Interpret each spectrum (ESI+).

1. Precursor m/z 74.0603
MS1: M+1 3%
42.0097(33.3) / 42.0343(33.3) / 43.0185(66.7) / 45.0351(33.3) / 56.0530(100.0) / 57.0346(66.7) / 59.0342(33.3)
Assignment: Ion C3H8NO+, likely [M+H]+ of C3H7NO; structure open. Estimated probability 0.96. tR 5.7 min.
Chance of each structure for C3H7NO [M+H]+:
Propanamide, CCC(N)=O, p=0.05
Dimethylformamide, CN(C)C=O, p=0.05
N-Methylacetamide, CNC(C)=O, p=0.05
Aminoacetone, CC(=O)CN, p=0.05
something else, p=0.80
Fragment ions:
42.0343 C2H4N+ (CH4O lost)
43.0185 C2H3O+ (CH5N lost)
57.0346 C3H5O+ (NH3 lost)

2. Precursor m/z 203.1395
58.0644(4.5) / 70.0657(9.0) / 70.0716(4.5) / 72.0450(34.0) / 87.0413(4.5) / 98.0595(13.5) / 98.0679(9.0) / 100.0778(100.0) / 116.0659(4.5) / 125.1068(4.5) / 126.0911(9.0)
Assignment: The ion is C9H19N2O3+. Some main peaks are unassigned, so the spectrum may be mixed. tR 5.7 min.

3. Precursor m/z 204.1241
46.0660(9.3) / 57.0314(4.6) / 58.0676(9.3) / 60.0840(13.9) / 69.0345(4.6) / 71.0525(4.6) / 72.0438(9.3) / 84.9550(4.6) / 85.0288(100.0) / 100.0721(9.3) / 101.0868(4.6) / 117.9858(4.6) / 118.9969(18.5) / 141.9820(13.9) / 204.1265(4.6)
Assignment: The ion is C9H18NO4+. This scan alone may not settle the call. Estimated probability 0.96. tR 5.7 min.
Fragment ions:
46.0660 C2H8N+
69.0345 C4H5O+
72.0438 C3H6NO+
85.0288 C4H5O2+

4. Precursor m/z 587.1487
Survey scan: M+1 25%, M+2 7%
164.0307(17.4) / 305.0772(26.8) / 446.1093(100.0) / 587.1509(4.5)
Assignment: Ranked ion formulas (unconfirmed): C27H27N2O13+ 0.09. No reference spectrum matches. tR 5.7 min.

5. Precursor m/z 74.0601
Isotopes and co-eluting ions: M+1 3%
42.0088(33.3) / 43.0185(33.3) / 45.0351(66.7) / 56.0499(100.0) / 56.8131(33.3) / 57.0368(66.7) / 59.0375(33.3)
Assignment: Ion C3H8NO+, likely [M+H]+ of C3H7NO; structure open. Estimated probability 1.00. tR 5.7 min.
Chance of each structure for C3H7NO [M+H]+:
Aminoacetone, CC(=O)CN, p=0.26
2-(methylamino)acetaldehyde, CNCC=O, p=0.06
Propanamide, CCC(N)=O, p=0.05
N-Methylacetamide, CNC(C)=O, p=0.04
something else, p=0.59
Fragment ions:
43.0185 C2H3O+ (CH5N lost)
56.0499 C3H6N+ (H2O lost)

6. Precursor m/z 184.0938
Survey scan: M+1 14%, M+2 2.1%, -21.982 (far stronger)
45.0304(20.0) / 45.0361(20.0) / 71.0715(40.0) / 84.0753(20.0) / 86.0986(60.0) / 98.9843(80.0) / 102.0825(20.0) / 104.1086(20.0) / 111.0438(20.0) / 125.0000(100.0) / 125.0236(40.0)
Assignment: The ion is C7H15NNaO3+. This ion alone may not settle the call. Some main peaks are unassigned, so the spectrum may be mixed. tR 5.7 min.

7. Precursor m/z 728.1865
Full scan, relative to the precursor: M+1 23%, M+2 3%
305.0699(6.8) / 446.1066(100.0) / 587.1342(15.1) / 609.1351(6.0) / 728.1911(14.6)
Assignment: Ranked ion formulas (unconfirmed): C27H38NO22+ 0.39; C38H35NO12P+ 0.24. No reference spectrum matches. tR 5.7 min.

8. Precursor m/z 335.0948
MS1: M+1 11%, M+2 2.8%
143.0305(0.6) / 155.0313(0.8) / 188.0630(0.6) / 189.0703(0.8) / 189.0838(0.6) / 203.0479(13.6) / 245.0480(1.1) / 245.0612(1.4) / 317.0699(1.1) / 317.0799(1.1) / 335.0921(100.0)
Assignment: Ion formula probably C11H20NaO10+. tR 5.8 min.

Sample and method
Sample origin: Homo sapiens
Acquired on: ABI Sciex 6600 TripleTOF
Strain: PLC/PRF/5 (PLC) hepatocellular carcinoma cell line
Genotype: circLARP2 knockout
Material: Cultured cells
Run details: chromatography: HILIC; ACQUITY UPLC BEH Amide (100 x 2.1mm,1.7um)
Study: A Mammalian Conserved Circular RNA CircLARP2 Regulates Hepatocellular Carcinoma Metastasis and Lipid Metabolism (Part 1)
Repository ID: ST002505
